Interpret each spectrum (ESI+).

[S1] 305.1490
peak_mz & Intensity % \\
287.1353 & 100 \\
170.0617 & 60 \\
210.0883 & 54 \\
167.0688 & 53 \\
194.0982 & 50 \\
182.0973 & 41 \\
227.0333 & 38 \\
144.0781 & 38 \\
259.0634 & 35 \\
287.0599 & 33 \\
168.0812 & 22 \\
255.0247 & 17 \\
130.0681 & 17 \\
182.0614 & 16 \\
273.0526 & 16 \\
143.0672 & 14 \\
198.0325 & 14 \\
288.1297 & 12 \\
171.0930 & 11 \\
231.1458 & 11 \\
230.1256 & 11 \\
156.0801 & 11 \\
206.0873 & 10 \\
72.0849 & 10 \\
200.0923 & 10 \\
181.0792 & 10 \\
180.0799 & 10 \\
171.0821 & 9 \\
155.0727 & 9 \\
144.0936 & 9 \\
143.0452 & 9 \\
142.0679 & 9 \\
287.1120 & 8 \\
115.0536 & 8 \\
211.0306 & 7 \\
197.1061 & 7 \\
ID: Best ion formula, uncertain: C16H21N2O4+. Observed at 353 s.

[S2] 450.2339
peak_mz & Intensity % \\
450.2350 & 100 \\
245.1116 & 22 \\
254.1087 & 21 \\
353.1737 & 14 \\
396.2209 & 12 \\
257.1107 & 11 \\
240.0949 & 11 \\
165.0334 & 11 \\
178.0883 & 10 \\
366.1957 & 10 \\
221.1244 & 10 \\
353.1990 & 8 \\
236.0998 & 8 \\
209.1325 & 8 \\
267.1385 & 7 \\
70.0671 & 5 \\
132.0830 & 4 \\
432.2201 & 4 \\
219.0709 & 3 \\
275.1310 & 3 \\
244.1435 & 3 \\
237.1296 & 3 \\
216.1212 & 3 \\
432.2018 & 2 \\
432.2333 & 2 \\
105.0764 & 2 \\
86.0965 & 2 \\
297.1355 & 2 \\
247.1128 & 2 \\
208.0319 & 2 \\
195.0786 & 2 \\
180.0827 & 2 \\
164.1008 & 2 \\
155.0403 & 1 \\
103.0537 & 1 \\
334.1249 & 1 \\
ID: Likely formula C19H33N5O6 ([M+Na]+, ion C19H33N5NaO6+). This ion alone may not settle the call. Observed at 343 s.

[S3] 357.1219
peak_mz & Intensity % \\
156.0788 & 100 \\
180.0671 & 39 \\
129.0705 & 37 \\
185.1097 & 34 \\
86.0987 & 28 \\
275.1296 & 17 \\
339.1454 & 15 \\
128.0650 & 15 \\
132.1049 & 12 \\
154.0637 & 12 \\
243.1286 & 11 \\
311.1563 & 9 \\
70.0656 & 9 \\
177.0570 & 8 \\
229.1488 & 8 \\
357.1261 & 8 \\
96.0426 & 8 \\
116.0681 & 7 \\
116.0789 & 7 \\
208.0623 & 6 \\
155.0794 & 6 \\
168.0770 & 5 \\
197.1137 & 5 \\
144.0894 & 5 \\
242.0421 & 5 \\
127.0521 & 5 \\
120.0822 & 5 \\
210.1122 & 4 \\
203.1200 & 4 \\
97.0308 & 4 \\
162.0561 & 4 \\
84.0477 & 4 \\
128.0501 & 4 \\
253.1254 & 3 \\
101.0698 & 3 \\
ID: By mass alone: 129.0705 C10H9+, 70.0656 C4H8N+. Observed at 353 s.

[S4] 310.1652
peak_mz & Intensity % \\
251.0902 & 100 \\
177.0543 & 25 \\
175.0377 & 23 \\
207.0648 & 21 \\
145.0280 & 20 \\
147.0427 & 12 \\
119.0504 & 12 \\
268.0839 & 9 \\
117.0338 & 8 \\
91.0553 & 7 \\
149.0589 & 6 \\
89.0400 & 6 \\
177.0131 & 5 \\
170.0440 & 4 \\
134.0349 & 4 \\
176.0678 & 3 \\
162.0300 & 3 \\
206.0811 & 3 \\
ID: Best ion formula, uncertain: C16H24NO5+. This spectrum alone may not be enough to confirm it. Observed at 345 s.

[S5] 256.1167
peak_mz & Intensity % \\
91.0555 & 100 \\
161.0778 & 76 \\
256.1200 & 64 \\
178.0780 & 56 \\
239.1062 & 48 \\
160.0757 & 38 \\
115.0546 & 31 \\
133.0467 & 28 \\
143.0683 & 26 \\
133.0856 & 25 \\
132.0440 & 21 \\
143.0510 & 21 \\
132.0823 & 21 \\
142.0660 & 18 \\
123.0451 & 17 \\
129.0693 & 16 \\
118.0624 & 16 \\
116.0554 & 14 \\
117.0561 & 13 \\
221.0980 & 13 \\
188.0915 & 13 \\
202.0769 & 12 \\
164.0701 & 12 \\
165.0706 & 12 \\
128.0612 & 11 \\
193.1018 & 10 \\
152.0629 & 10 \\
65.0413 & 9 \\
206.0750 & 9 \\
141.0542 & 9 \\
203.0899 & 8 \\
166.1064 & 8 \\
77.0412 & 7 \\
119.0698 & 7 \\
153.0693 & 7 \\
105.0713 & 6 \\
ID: Best ion formula, uncertain: C15H15N2O2+. What was isolated is the M+1 isotope of that ion. Observed at 353 s.

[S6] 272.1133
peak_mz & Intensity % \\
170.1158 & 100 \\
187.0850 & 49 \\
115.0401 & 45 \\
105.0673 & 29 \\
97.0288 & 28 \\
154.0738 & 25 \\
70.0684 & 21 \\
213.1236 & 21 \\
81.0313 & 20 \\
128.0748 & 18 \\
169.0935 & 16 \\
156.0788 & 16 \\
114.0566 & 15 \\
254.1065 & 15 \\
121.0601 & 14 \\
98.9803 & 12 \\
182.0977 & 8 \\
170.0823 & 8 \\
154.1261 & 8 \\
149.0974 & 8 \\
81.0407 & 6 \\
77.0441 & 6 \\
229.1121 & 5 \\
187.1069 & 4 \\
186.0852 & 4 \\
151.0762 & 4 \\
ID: Best ion formula, uncertain: C12H18NO6+. This ion alone may not settle the call. Observed at 342 s.

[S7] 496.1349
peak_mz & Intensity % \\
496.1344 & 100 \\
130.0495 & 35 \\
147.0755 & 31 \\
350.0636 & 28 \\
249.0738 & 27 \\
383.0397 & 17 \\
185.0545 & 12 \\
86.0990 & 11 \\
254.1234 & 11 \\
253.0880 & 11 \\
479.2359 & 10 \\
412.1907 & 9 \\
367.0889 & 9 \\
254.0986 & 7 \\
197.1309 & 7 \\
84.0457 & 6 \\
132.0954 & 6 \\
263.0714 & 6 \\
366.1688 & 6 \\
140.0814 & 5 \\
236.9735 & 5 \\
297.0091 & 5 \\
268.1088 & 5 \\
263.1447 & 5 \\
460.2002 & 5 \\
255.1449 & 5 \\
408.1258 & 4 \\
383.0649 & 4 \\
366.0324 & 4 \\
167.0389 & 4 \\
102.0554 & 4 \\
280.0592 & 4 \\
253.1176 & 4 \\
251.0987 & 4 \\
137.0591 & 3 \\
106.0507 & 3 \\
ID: By mass alone: 147.0755 C5H11N2O3+, 130.0495 C5H8NO3+, 102.0554 C4H8NO2+. Observed at 346 s.

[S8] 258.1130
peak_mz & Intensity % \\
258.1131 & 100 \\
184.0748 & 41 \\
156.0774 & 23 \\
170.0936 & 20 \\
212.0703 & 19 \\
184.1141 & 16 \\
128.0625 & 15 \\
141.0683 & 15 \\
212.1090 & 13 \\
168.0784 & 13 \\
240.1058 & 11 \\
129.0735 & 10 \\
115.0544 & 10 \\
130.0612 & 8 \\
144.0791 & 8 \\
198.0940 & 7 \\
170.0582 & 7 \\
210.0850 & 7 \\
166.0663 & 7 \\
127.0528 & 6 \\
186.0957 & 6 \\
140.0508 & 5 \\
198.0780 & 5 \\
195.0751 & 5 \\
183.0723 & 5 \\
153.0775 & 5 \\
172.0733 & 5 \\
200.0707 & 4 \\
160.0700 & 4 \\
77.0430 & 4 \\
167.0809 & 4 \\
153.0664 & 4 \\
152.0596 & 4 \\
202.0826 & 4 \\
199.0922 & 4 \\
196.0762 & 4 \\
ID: Ranked ion formulas (unconfirmed): C15H16NO3+, score 0.92. The first would be C15H15NO3 as [M+H]+. Mass differences fit CH2O2 to 212.1090, C2H6O to 212.0703, C2H2O3 to 184.1141. By mass alone: 115.0544 C9H7+. Observed at 346 s.

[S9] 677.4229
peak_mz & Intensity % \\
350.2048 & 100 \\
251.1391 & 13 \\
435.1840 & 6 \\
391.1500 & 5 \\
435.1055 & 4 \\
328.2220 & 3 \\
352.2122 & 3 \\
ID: [2M+Na]+ of C16H29N3O4; a weak lead is CCC(C)C(NC(=O)C1CCCN1C(=O)C(N)C(C)C)C(=O)O or something close to it. This ion alone may not settle the call. Observed at 348 s.

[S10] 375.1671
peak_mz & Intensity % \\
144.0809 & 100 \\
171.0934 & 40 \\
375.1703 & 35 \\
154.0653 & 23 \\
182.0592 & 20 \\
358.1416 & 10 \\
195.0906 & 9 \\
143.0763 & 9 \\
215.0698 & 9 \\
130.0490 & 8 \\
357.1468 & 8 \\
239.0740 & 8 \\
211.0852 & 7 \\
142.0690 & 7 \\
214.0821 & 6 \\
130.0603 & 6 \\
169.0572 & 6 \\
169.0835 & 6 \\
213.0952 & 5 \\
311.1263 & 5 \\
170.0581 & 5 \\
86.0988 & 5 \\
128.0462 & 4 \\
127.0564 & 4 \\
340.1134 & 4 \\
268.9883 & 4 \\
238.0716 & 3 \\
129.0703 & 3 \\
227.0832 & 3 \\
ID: Best ion formula, uncertain: C21H24N2NaO3+. Observed at 352 s.

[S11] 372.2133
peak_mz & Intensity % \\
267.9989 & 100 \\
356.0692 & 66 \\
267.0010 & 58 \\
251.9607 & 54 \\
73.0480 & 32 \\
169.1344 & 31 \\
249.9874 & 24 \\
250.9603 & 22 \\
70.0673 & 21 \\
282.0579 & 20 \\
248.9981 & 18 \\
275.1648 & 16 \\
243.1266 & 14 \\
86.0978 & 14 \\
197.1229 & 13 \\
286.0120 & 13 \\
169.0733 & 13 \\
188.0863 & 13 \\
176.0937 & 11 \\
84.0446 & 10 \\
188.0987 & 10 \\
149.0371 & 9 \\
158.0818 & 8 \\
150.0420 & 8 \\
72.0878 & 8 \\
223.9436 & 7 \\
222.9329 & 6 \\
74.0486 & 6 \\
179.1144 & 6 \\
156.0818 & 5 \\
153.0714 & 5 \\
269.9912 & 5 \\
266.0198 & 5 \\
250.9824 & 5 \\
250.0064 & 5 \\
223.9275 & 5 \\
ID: Mass differences fit C8H13NO5 to 169.1344. By mass alone: 169.1344 C9H17N2O+, 158.0818 C7H12NO3+, 84.0446 C4H6NO+. Observed at 343 s.

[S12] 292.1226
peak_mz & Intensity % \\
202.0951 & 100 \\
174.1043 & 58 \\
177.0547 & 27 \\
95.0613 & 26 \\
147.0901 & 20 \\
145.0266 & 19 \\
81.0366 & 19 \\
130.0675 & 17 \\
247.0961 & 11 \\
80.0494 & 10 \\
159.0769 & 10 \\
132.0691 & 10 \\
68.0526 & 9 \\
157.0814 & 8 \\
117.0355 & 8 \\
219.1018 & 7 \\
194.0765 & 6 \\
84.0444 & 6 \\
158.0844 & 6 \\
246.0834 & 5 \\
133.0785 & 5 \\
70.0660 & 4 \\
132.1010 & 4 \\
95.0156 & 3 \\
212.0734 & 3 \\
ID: By mass alone: 95.0613 C5H7N2+, 84.0444 C4H6NO+, 80.0494 C5H6N+. Observed at 349 s.

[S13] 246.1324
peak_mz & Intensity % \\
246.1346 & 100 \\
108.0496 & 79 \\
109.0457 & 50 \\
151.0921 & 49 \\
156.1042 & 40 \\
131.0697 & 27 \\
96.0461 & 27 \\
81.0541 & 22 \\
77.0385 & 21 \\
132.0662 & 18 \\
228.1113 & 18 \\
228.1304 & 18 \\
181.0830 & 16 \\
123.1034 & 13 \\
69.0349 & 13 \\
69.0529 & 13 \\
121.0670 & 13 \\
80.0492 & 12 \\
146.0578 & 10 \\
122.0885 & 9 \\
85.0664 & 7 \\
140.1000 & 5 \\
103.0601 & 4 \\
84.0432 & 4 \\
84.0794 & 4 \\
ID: Best ion formula, uncertain: C14H17N2O2+. What was isolated is the M+1 isotope of that ion. Observed at 353 s.

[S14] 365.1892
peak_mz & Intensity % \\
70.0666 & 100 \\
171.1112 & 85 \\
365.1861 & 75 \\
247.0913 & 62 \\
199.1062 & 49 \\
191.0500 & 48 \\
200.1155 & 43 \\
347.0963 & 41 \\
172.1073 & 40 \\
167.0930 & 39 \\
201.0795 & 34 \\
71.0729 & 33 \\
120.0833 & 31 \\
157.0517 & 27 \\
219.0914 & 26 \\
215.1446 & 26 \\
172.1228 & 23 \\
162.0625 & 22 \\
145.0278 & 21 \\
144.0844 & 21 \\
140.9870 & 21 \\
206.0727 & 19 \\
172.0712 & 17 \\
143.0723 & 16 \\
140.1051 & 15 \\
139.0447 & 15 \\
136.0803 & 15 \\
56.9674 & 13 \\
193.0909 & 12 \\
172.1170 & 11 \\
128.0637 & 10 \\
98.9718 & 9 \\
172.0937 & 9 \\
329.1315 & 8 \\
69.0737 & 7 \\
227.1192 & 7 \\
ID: The ion is C18H26N3O5+. What was isolated is the M+1 isotope of that ion. Observed at 343 s.

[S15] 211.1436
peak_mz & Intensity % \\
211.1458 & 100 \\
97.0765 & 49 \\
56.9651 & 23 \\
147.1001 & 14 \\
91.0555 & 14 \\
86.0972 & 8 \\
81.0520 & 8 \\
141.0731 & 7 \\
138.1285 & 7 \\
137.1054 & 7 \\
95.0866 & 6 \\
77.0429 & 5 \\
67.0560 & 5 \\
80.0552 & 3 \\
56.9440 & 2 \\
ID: Best ion formula, uncertain: C11H19N2O2+. Possibly formed in the source. Observed at 342 s.

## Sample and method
Source given for the study: vinegar
MS platform: Agilent 5977B,  TripleTOF5600
Material: commercial vinegar
Project: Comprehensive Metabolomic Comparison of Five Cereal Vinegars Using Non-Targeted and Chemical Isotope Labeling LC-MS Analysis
